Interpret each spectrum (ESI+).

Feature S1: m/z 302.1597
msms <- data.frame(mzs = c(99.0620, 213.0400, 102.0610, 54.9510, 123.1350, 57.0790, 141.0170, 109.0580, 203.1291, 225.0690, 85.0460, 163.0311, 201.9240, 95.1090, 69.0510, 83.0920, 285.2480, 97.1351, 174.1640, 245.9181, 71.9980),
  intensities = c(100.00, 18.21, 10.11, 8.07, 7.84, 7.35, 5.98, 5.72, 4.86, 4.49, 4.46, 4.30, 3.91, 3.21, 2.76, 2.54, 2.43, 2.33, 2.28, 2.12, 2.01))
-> Best ion formula, uncertain: C14H24NO6+. This scan alone may not settle the call. Much of the strong signal is not assigned to this ion. Retention 23.4 min.

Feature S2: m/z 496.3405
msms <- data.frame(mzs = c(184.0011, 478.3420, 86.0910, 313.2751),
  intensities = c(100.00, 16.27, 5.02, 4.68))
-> Best ion formula, uncertain: C24H51NO7P+. This scan alone may not settle the call. Retention 23.4 min.

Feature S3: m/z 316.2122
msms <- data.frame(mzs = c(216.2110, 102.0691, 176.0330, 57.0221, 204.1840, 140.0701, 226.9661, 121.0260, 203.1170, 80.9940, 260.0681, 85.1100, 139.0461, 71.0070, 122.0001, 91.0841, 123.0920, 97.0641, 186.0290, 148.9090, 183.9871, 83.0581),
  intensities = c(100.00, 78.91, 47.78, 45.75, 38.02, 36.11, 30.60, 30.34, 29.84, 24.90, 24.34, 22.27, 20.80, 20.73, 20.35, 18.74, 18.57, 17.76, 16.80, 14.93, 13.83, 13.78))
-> Best ion formula, uncertain: C16H30NO5+. Much of the strong signal is not assigned to this ion. Retention 23.4 min.

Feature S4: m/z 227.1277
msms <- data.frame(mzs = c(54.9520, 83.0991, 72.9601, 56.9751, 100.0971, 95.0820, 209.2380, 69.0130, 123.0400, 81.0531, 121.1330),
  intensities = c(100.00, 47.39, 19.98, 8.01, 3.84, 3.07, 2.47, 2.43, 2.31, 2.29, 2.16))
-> Composition C12H19O4+; not identified further. This scan alone may not settle the call. Much of the strong signal is not assigned to this ion. Retention 23.4 min.

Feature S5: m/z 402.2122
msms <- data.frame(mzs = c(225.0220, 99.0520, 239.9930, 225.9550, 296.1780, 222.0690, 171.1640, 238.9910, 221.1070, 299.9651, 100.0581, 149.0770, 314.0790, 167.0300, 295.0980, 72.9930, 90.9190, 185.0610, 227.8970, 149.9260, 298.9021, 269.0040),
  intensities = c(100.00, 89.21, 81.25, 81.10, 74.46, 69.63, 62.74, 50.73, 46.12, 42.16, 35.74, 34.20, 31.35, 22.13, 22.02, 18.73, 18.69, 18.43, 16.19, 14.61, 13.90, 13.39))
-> Likely siloxane background ion. This scan alone may not settle the call. Estimated probability 0.93. Retention 23.4 min.

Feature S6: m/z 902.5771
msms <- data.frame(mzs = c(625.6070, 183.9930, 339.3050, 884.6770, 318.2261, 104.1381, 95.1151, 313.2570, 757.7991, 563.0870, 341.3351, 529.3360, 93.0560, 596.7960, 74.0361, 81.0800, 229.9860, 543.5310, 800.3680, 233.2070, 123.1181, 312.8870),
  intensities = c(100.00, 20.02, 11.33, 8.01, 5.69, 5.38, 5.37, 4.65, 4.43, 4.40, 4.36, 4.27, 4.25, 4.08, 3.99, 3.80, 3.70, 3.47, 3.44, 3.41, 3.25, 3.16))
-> Best ion formula, uncertain: C47H85NO13P+. This scan alone may not settle the call. Retention 23.4 min.

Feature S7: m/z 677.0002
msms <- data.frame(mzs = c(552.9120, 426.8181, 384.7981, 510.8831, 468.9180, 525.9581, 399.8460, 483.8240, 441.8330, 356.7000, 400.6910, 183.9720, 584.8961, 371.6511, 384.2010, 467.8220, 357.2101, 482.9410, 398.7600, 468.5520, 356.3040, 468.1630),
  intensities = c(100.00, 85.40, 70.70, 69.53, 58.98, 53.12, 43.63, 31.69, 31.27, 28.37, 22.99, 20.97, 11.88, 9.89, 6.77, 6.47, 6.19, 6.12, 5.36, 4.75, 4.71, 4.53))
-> Likely inorganic or metal-containing ion. Estimated probability 0.65. Retention 23.4 min.

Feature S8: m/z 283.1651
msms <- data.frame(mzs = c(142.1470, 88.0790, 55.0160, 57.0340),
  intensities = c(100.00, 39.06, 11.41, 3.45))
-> Best ion formula, uncertain: C14H23N2O4+. This scan alone may not settle the call. Retention 23.4 min.

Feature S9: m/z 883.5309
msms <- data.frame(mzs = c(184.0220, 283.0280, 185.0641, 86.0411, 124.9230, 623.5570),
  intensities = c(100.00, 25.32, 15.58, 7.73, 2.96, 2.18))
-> Best ion formula, uncertain: C45H81NaO13P+. This ion alone may not settle the call. Retention 23.4 min.

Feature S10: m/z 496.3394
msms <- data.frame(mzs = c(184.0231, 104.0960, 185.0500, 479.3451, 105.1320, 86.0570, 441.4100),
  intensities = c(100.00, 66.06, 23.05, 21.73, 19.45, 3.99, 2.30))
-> Best ion formula, uncertain: C24H51NO7P+. Retention 23.4 min.

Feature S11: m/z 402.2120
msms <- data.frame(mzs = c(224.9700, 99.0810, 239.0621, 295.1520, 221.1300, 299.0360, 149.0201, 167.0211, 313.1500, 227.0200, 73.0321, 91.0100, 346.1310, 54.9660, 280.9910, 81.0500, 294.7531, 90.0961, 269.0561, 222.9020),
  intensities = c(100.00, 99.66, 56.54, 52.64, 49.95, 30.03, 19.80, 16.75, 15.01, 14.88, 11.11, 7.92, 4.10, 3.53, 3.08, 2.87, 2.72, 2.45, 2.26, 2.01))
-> Likely siloxane background ion. This scan alone may not settle the call. Estimated probability 0.93. Retention 23.4 min.

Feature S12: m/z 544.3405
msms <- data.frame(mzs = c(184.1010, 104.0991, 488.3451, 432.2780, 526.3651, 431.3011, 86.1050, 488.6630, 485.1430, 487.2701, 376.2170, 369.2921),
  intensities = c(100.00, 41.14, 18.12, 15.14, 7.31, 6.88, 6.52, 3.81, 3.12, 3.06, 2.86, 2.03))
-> Best ion formula, uncertain: C28H51NO7P+. This scan alone may not settle the call. Estimated probability 0.74. Retention 23.4 min.
Peaks:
- 432.2780 C26H41O3P+•

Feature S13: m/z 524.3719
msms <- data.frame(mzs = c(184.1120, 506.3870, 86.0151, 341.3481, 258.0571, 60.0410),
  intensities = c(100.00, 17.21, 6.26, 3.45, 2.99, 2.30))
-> Best ion formula, uncertain: C26H55NO7P+. Estimated probability 0.66. Retention 23.4 min.
Peaks:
- 184.1120 C13H14N+

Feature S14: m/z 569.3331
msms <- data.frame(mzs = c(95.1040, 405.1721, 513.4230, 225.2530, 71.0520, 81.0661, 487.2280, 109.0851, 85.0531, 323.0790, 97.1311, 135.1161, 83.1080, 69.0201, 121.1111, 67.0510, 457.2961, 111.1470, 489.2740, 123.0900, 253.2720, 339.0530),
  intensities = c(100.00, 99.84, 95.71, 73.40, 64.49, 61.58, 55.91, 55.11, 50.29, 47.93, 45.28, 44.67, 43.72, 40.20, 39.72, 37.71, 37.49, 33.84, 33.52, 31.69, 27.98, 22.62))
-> Formula: undetermined. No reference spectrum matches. Retention 23.4 min.

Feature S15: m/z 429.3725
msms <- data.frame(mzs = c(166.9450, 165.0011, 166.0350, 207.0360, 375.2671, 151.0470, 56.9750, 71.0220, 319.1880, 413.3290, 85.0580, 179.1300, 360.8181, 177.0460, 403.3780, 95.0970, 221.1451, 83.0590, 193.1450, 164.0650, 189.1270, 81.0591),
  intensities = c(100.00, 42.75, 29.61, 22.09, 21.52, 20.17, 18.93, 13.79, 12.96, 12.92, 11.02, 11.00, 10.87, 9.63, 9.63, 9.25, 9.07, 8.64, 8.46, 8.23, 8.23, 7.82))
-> Composition C29H49O2+; not identified further. This scan alone may not settle the call. Much of the strong signal is not assigned to this ion. Retention 23.4 min.

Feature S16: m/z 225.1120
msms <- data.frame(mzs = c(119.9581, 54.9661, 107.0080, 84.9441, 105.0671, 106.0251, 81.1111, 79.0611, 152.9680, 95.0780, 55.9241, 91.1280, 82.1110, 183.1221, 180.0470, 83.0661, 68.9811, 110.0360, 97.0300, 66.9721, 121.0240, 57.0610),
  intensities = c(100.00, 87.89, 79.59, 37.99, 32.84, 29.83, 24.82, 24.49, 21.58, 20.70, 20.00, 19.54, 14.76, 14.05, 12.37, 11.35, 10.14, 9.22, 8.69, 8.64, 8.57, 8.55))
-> Composition C12H17O4+; not identified further. This scan alone may not settle the call. Much of the strong signal is not assigned to this ion. Retention 23.4 min.

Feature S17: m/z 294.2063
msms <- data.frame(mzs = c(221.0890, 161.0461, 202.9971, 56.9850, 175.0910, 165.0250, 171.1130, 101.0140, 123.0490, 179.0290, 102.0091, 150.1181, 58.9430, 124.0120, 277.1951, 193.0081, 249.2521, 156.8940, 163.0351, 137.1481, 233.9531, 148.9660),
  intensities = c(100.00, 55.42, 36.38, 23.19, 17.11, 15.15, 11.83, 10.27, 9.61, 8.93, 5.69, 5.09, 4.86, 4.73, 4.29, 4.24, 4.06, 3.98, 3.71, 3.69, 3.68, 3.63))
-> Best ion formula, uncertain: C17H28NO3+. Much of the strong signal is not assigned to this ion. Retention 23.4 min.

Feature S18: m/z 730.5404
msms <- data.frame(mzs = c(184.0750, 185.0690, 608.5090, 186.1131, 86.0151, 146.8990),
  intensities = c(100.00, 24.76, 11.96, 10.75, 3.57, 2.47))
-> Best ion formula, uncertain: C40H77NO8P+. This scan alone may not settle the call. Estimated probability 0.72. Retention 23.4 min.
Peaks:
- 184.0750 C12H10NO+

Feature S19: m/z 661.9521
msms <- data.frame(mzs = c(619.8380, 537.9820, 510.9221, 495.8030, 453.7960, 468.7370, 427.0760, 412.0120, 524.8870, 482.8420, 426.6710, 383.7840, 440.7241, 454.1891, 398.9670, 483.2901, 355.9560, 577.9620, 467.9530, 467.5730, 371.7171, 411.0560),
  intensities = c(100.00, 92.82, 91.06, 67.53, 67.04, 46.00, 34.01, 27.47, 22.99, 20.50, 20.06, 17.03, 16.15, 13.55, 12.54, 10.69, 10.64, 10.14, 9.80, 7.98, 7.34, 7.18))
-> Likely inorganic or metal-containing ion. Estimated probability 0.65. Retention 23.4 min.

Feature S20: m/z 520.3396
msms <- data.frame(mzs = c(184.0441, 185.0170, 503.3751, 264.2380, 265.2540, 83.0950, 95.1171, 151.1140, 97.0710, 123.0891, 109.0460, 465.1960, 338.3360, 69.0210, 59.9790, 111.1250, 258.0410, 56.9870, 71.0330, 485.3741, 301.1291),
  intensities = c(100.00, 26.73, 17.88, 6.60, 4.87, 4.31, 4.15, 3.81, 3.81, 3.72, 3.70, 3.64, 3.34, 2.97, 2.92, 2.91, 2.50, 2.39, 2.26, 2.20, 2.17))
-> Best ion formula, uncertain: C26H51NO7P+. This scan alone may not settle the call. Retention 23.4 min.

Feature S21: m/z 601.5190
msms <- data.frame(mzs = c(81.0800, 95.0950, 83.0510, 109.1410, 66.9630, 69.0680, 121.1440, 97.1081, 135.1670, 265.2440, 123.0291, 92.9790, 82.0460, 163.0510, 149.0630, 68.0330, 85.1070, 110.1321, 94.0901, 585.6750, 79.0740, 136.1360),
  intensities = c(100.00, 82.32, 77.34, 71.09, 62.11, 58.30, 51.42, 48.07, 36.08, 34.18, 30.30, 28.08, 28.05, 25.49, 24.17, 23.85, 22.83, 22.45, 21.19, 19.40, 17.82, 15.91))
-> Composition C39H69O4+; not identified further. This scan alone may not settle the call. Much of the strong signal is not assigned to this ion. Retention 23.4 min.

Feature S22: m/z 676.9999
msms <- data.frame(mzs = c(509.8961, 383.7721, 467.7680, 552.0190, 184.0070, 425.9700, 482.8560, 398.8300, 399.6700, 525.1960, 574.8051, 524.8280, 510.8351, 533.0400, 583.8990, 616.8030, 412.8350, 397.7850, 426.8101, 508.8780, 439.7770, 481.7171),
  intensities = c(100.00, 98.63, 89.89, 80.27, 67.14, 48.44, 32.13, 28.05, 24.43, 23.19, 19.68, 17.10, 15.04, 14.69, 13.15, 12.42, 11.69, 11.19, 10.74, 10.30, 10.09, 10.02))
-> Likely inorganic or metal-containing ion. Estimated probability 0.65. Retention 23.4 min.

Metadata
Organism or sample type: Homo sapiens
Acquired on: Orbitrap Eclipse
Material: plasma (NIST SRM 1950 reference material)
Method: MS/MS in quadrupole linear ion trap
Dataset: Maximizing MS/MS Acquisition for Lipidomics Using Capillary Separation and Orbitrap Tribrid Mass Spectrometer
